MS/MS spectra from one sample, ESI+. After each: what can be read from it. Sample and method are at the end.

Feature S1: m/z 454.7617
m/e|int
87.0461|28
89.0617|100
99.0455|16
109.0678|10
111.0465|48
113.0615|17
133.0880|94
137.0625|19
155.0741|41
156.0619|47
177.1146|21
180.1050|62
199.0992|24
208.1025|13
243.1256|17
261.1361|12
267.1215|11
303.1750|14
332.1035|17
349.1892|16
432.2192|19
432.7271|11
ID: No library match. No confident formula. By mass alone: 99.0455 C5H7O2+. RT = 243 s

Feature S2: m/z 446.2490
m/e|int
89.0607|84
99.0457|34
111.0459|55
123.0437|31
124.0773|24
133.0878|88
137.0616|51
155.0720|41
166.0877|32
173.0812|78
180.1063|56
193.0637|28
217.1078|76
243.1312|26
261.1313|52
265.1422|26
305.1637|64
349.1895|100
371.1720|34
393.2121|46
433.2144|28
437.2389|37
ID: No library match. No confident formula. By mass alone: 124.0773 C7H10NO+, 99.0457 C5H7O2+, 89.0607 C4H9O2+. Commonly read as 89.0607 (polyethylene glycol unit), though other structures fit. RT = 241 s

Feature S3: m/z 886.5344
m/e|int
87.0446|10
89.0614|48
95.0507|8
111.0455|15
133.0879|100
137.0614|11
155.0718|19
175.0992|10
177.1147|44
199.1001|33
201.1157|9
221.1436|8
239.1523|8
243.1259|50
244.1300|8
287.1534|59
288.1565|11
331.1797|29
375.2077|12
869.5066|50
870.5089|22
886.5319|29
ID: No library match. No confident formula. Mass differences fit NH3 to 869.5066. By mass alone: 111.0455 C6H7O2+, 95.0507 C6H7O+, 89.0614 C4H9O2+, 87.0446 C4H7O2+. Commonly read as 89.0614 (polyethylene glycol unit), though other structures fit. RT = 240 s

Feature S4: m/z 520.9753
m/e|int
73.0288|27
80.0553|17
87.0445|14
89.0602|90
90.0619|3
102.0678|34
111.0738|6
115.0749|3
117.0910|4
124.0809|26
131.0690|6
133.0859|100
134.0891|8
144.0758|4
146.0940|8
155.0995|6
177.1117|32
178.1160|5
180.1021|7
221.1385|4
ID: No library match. No confident formula. By mass alone: 89.0602 C4H9O2+, 87.0445 C4H7O2+, 73.0288 C3H5O2+. Commonly read as 89.0602 (polyethylene glycol unit), though other structures fit. RT = 292 s

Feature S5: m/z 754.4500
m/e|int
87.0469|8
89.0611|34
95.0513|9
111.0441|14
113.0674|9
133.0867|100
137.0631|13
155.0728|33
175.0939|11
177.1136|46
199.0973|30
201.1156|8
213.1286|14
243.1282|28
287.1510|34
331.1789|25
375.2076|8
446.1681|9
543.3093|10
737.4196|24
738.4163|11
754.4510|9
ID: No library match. No confident formula. Mass differences fit NH3 to 737.4196. By mass alone: 89.0611 C4H9O2+. Commonly read as 89.0611 (polyethylene glycol unit), though other structures fit. RT = 231 s

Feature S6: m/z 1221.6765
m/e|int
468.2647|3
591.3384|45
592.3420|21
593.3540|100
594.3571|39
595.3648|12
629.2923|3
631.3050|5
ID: Best ion formula, uncertain: C66H93N8O14+. This ion alone may not settle the call. Much of the strong signal is not assigned to this ion. RT = 279 s

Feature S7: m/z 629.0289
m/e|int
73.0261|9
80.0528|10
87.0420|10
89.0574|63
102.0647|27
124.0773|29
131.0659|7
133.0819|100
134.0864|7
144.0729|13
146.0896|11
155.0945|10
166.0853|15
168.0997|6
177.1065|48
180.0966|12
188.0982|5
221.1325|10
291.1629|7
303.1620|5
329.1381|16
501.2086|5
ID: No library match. No confident formula. By mass alone: 124.0773 C7H10NO+, 102.0647 C3H8N3O+. RT = 302 s

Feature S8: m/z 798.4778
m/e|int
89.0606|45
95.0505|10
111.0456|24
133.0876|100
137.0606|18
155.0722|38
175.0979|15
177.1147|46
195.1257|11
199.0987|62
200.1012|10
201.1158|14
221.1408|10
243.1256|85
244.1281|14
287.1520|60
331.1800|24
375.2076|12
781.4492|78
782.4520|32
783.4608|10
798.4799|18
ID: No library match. No confident formula. Mass differences fit NH3 to 781.4492. By mass alone: 111.0456 C6H7O2+, 95.0505 C6H7O+, 89.0606 C4H9O2+. Commonly read as 89.0606 (polyethylene glycol unit), though other structures fit. RT = 232 s

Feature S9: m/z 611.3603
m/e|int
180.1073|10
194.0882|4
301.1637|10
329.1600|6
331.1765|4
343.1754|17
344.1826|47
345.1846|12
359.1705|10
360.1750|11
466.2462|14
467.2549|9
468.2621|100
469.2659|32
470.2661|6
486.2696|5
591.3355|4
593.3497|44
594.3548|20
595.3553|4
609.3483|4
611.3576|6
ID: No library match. Ranked ion formulas (unconfirmed): C37H47N4O4+ (93% of fragment height). Mass differences fit H2O to 593.3497. RT = 270 s

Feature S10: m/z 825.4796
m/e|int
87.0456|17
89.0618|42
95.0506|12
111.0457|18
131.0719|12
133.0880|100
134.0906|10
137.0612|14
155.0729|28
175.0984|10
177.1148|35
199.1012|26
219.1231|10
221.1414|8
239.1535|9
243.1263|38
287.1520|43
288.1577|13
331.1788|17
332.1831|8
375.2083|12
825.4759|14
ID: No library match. No confident formula. By mass alone: 111.0457 C6H7O2+, 95.0506 C6H7O+, 87.0456 C4H7O2+. RT = 238 s

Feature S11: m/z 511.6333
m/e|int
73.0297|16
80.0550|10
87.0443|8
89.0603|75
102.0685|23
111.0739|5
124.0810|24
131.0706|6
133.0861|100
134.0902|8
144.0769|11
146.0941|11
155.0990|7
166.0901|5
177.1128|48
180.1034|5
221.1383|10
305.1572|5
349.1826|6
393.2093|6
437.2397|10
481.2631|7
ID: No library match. No confident formula. By mass alone: 89.0603 C4H9O2+, 87.0443 C4H7O2+, 73.0297 C3H5O2+. Commonly read as 89.0603 (polyethylene glycol unit), though other structures fit. RT = 290 s

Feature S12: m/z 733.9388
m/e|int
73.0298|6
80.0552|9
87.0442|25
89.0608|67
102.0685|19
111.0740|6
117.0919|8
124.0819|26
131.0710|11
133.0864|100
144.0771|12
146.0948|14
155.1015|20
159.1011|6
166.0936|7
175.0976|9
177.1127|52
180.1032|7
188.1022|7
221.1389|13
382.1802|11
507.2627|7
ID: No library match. No confident formula. By mass alone: 89.0608 C4H9O2+, 87.0442 C4H7O2+, 73.0298 C3H5O2+. Commonly read as 89.0608 (polyethylene glycol unit), though other structures fit. RT = 289 s

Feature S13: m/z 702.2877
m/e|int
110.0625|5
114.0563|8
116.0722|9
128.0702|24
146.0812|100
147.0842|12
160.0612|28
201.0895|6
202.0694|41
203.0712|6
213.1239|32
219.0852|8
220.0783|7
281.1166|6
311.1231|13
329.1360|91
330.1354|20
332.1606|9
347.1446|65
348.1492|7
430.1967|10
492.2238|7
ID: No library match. No confident formula. By mass alone: 146.0812 C6H12NO3+, 116.0722 C5H10NO2+, 114.0563 C5H8NO2+. RT = 196 s

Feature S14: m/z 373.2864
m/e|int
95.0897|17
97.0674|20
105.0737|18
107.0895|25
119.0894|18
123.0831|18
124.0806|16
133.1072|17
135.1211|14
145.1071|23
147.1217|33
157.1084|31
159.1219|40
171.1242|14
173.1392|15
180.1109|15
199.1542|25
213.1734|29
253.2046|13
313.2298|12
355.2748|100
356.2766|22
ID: Best ion formula, uncertain: C23H37N2O2+. Much of the strong signal is not assigned to this ion. RT = 277 s

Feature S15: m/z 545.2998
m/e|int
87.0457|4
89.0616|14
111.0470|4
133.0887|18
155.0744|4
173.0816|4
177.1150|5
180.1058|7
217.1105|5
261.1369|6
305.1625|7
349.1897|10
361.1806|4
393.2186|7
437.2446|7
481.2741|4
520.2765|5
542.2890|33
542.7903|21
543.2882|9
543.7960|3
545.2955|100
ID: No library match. No confident formula. By mass alone: 87.0457 C4H7O2+. RT = 253 s

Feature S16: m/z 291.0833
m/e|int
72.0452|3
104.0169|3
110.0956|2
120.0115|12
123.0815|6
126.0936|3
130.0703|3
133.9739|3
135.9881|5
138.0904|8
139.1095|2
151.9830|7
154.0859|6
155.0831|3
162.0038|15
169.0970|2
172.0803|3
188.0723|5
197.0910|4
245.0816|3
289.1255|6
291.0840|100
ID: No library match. Ranked ion formulas (unconfirmed): C11H19N2O3S2+ (79% of fragment height). Top candidate: [M+H]+ of C11H18N2O3S2. If C11H19N2O3S2+: peaks explained: 197.0910 C9H13N2O3+, 188.0723 C8H14NO2S+, 172.0803 C8H14NOS+, 169.0970 C8H13N2O2+, 162.0038 C5H8NOS2+, 155.0831 C7H11N2O2+, 154.0859 C8H12NO2+, 151.9830 C3H6NO2S2+, 138.0904 C8H12NO+, 135.9881 C3H6NOS2+, 133.9739 C3H4NOS2+, 120.0115 C3H6NO2S+, 110.0956 C7H12N+, 104.0169 C3H6NOS+, 72.0452 C3H6NO+. RT = 153 s

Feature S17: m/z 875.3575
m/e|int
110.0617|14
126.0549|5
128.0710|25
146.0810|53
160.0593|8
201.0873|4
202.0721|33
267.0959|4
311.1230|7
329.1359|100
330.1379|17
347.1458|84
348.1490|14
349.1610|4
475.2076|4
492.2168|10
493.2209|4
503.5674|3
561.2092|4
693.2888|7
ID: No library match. No confident formula. By mass alone: 146.0810 C6H12NO3+, 110.0617 C6H8NO+. RT = 203 s

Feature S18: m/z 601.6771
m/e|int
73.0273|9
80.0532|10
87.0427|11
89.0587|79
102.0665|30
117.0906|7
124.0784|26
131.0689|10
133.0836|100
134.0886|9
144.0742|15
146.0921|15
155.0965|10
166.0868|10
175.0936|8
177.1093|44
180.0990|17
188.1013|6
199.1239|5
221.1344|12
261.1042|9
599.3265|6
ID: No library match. No confident formula. By mass alone: 89.0587 C4H9O2+, 87.0427 C4H7O2+, 73.0273 C3H5O2+. Commonly read as 89.0587 (polyethylene glycol unit), though other structures fit. RT = 300 s

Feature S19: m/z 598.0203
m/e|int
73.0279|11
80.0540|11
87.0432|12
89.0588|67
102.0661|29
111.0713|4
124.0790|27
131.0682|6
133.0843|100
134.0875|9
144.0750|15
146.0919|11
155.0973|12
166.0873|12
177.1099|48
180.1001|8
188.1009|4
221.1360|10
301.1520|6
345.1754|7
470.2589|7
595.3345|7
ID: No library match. No confident formula. By mass alone: 89.0588 C4H9O2+, 87.0432 C4H7O2+, 73.0279 C3H5O2+. Commonly read as 89.0588 (polyethylene glycol unit), though other structures fit. RT = 298 s

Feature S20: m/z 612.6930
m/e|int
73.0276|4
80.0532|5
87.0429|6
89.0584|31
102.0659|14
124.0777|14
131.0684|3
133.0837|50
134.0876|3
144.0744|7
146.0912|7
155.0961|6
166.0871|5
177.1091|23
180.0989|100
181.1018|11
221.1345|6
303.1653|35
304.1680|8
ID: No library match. No confident formula. By mass alone: 89.0584 C4H9O2+, 87.0429 C4H7O2+. Commonly read as 89.0584 (polyethylene glycol unit), though other structures fit. RT = 300 s

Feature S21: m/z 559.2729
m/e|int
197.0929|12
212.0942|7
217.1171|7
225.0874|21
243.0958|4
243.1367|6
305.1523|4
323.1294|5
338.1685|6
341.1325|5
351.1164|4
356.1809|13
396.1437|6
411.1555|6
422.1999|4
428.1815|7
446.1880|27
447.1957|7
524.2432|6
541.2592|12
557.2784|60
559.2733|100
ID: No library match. No confident formula. Mass differences fit H2O to 541.2592. RT = 187 s

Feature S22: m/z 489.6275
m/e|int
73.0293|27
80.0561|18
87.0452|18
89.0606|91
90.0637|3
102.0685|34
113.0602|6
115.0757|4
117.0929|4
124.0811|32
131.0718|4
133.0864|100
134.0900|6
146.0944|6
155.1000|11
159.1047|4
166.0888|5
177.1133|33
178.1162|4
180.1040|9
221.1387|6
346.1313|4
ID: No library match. No confident formula. By mass alone: 89.0606 C4H9O2+, 87.0452 C4H7O2+, 73.0293 C3H5O2+. Commonly read as 89.0606 (polyethylene glycol unit), though other structures fit. RT = 288 s

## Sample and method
Sample origin: Homo sapiens
Instrument: maXis
Material: feces (swab extract)
Extract: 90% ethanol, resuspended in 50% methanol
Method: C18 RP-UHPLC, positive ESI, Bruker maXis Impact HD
Title: feeding study
